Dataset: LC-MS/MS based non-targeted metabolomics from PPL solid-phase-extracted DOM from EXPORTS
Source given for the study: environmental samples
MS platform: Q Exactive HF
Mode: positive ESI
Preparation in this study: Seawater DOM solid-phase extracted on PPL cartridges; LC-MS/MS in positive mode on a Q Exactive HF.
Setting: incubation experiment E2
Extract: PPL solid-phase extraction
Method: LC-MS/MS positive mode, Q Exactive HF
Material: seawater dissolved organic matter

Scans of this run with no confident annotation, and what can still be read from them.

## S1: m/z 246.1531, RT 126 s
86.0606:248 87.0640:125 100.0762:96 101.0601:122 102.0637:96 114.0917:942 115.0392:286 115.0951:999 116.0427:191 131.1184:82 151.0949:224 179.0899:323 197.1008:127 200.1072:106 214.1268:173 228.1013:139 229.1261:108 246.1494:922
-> Tentative composition C11H21N2O4+. The selected precursor is its M+1 isotope peak.

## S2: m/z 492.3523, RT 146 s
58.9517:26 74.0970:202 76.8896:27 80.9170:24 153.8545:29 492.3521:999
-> Likely formula C24H47N5O4 ([M+Na]+, ion C24H47N5NaO4+). Another ion of the same compound would help confirm this. (p = 0.77).
Fragment ions: 492.3521: precursor | 74.0970: C4H12N+

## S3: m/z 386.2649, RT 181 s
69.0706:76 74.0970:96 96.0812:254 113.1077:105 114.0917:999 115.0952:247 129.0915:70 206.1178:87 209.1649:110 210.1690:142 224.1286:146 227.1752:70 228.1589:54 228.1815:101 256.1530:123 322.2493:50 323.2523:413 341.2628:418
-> Likely formula C19H35N3O5 ([M+H]+, ion C19H36N3O5+). (p = 0.81).
Fragment ions: 322.2493: C18H32N3O2+ | 227.1752: C12H23N2O2+ | 224.1286: C12H18NO3+ | 209.1649: C12H21N2O+ | 206.1178: C12H16NO2+ | 129.0915: C7H13O2+ | 114.0917: C6H12NO+ | 113.1077: C6H13N2+ | 96.0812: C6H10N+ | 74.0970: C4H12N+ | 69.0706: C5H9+

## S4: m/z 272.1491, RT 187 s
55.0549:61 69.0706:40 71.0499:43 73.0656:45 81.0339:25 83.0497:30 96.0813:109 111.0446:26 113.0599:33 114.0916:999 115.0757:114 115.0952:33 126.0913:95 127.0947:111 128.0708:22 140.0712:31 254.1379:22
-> Tentative composition C13H22NO5+. (p = 0.69).
Fragment ions: 126.0913: C7H12NO+ | 115.0757: C6H11O2+ | 114.0916: C6H12NO+ | 96.0813: C6H10N+ | 73.0656: C4H9O+ | 71.0499: C4H7O+ | 69.0706: C5H9+ | 55.0549: C4H7+

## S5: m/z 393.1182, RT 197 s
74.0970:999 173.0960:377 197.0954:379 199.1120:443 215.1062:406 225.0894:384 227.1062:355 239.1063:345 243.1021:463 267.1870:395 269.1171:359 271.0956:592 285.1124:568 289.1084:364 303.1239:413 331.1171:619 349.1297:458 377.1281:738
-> Tentative composition C19H21O9+.

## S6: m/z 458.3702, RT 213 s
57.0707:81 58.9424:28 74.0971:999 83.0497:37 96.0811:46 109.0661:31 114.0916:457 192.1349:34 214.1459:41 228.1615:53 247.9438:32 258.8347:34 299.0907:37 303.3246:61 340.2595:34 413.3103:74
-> Low-mass fragments fit 114.0916 C6H12NO+, 74.0971 C4H12N+.

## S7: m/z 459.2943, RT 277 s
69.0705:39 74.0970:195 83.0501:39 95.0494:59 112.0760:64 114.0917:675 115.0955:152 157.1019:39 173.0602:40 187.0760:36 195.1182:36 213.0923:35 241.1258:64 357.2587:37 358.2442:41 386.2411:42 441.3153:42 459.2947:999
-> Tentative composition C23H40N4NaO4+. Another ion of the same compound would help confirm this. (p = 0.86).
Fragment ions: 459.2947: precursor | 213.0923: C14H13O2+ | 195.1182: C15H15+ | 187.0760: C12H11O2+ | 173.0602: C11H9O2+ | 157.1019: C12H13+ | 114.0917: C6H12NO+ | 112.0760: C6H10NO+ | 95.0494: C6H7O+ | 83.0501: C5H7O+ | 74.0970: C4H12N+ | 69.0705: C5H9+

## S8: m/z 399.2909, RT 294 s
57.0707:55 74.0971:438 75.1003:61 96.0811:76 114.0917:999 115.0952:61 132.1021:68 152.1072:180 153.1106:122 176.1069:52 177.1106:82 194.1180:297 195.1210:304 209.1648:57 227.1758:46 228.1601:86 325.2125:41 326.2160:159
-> Low-mass fragments fit 152.1072 C9H14NO+, 132.1021 C6H14NO2+, 114.0917 C6H12NO+, 96.0811 C6H10N+, 74.0971 C4H12N+.

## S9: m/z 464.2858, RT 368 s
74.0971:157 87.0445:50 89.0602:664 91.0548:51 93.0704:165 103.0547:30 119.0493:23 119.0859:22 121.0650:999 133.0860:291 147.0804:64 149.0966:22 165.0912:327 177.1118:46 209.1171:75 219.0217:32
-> [M+NH4]+ of C22H38O9; best candidate, uncertain: OCCOCCOCCOCCOCCOCCOCCOCCOc1ccccc1. (p = 0.67).
Fragment ions: 209.1171: C12H17O3+ | 177.1118: C8H17O4+ | 165.0912: C10H13O2+ | 147.0804: C10H11O+ | 133.0860: C6H13O3+ | 121.0650: C8H9O+ | 93.0704: C7H9+ | 91.0548: C7H7+ | 89.0602: C4H9O2+ | 87.0445: C4H7O2+
Candidates for C22H38O9 [M+NH4]+, with the chance of each: 67% OCCOCCOCCOCCOCCOCCOCCOCCOc1ccccc1 | 33% other

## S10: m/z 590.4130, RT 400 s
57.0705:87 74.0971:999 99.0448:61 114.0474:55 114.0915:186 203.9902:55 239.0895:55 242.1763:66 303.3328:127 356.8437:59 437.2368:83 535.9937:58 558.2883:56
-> Low-mass fragments fit 114.0915 C6H12NO+, 99.0448 C5H7O2+, 74.0971 C4H12N+, 57.0705 C4H9+.

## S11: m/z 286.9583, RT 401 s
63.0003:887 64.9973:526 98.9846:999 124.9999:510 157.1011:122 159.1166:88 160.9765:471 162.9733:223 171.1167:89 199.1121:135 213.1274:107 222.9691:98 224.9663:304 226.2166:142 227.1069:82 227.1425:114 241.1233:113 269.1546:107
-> No annotation.

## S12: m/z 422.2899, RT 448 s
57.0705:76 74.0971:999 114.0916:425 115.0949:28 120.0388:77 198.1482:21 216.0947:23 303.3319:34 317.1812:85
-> Tentative formulas, best first: C24H40NO5+ 0.73. Assuming C24H40NO5+: assigned ions: 114.0916 C6H12NO+, 74.0971 C4H12N+, 57.0705 C4H9+.

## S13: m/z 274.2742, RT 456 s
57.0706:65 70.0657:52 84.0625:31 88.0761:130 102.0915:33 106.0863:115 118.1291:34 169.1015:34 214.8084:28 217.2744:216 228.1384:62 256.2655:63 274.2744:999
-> The ion is C16H36NO2+.

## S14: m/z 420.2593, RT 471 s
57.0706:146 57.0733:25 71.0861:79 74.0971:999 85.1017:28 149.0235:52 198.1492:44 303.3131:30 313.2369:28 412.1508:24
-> Tentative composition C20H38NO8+. This spectrum alone may not be enough to confirm it. (p = 0.61).
Fragment ions: 198.1492: C11H20NO2+ | 149.0235: C8H5O3+ | 71.0861: C5H11+ | 57.0706: C4H9+

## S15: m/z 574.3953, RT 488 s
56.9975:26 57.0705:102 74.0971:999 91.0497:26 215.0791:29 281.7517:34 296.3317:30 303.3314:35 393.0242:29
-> Tentative formulas, best first: C30H56NO9+ 0.71. Assuming C30H56NO9+: fragment formulas: 74.0971 C4H12N+, 57.0705 C4H9+.

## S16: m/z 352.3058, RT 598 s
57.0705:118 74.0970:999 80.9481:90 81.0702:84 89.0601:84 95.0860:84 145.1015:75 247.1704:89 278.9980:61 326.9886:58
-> The ion is C18H42NO5+. This scan alone may not settle the call. (p = 0.97).
Fragment ions: 145.1015: C11H13+ | 95.0860: C7H11+ | 81.0702: C6H9+ | 57.0705: C4H9+

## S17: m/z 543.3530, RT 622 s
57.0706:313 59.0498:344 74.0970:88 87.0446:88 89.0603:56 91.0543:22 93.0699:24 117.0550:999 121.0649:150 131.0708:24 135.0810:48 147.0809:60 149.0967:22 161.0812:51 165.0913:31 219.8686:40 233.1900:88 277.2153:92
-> [M+H]+ of C29H50O9; a weak lead is CCCCCCCCc1ccc(OCCOCCOCCOCCOCCOCCOCC(=O)OC)cc1 or something close to it. (p = 0.52).
Fragment ions: 233.1900: C16H25O+ | 161.0812: C7H13O4+ | 147.0809: C10H11O+ | 135.0810: C9H11O+ | 121.0649: C8H9O+ | 117.0550: C5H9O3+ | 89.0603: C4H9O2+ | 87.0446: C4H7O2+ | 59.0498: C3H7O+ | 57.0706: C4H9+
Candidates for C29H50O9 [M+H]+, with the chance of each: 18% CCCCCCCCc1ccc(OCCOCCOCCOCCOCCOCCOCC(=O)OC)cc1 | 82% other

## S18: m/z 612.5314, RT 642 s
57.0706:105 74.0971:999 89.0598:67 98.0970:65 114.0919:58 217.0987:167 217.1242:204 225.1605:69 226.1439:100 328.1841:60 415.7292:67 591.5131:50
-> Tentative formulas, best first: C35H70N3O5+ 0.08. Low-mass fragments fit 114.0919 C6H12NO+, 98.0970 C6H12N+, 89.0598 C4H9O2+, 74.0971 C4H12N+.

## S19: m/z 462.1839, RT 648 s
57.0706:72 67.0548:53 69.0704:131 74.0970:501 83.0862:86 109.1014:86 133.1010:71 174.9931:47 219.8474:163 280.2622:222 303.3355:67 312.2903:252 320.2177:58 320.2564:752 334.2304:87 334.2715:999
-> Low-mass fragments fit 109.1014 C8H13+, 83.0862 C6H11+, 74.0970 C4H12N+, 69.0704 C5H9+, 67.0548 C5H7+.

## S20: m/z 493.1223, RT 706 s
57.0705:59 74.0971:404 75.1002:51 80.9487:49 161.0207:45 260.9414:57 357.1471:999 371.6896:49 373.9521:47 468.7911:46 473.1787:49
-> Low-mass fragments fit 74.0971 C4H12N+, 57.0705 C4H9+.

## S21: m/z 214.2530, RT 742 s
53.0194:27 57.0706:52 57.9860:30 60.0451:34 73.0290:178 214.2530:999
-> The ion is C14H32N+.

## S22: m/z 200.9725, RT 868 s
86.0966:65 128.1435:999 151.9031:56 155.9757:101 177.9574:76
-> Unknown.

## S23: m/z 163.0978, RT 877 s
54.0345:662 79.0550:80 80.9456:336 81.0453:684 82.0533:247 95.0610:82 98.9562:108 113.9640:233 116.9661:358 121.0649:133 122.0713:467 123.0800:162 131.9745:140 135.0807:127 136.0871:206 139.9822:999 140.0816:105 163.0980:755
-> Tentative composition C8H11N4+. This spectrum alone may not be enough to confirm it.
